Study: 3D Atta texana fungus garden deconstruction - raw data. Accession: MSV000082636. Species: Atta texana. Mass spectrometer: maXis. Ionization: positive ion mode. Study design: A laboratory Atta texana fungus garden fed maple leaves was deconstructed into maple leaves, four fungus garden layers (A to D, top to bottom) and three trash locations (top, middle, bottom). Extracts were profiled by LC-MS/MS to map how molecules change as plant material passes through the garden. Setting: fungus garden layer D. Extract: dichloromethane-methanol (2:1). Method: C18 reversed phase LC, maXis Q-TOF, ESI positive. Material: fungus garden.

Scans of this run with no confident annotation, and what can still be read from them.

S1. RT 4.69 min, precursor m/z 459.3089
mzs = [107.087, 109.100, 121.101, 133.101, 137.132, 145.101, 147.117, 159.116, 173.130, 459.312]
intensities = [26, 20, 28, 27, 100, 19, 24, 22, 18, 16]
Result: Best ion formula, uncertain: C28H43O5+. Another ion of the same compound would help confirm this.
Assigned peaks: 459.312 C28H43O5+ precursor; 137.132 C10H17+; 109.100 C8H13+

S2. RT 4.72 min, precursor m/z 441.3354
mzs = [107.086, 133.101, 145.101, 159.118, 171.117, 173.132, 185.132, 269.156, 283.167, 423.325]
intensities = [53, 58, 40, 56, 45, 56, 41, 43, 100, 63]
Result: Composition C29H45O3+; not identified further.

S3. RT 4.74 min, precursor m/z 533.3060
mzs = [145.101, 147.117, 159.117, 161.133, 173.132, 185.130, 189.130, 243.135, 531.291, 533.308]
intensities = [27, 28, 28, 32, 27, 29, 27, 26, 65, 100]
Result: Best ion formula, uncertain: C28H46NaO8+. A better scan would help confirm this.
Assigned peaks: 533.308 C28H46NaO8+ precursor; 243.135 C14H20NaO2+; 173.132 C13H17+; 161.133 C12H17+; 159.117 C12H15+

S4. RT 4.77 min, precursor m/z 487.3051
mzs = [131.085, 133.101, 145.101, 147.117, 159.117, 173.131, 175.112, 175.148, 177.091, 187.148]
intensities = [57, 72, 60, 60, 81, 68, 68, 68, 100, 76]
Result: Composition C29H43O6+; not identified further. A better scan would help confirm this.
Assigned peaks: 187.148 C14H19+; 177.091 C11H13O2+; 175.148 C13H19+; 175.112 C12H15O+; 173.131 C13H17+; 159.117 C12H15+; 131.085 C10H11+

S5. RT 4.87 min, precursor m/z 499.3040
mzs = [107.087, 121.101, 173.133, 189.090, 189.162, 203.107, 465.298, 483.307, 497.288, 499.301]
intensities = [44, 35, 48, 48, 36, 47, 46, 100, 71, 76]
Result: Low-mass fragments fit 173.133 C13H17+.

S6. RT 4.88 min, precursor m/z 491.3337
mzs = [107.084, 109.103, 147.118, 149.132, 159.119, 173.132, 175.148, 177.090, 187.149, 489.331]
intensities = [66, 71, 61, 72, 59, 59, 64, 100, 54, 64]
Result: Best ion formula, uncertain: C29H47O6+. A better scan would help confirm this.

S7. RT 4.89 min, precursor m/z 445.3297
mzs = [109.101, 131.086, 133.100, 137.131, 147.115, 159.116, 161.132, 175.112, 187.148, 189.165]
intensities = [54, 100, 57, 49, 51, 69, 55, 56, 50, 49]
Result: Composition C28H45O4+; not identified further. A better scan would help confirm this.

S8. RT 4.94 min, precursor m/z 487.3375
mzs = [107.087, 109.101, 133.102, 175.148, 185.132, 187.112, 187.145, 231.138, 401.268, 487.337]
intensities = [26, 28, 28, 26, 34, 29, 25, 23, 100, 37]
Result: Low-mass fragments fit 109.101 C8H13+.
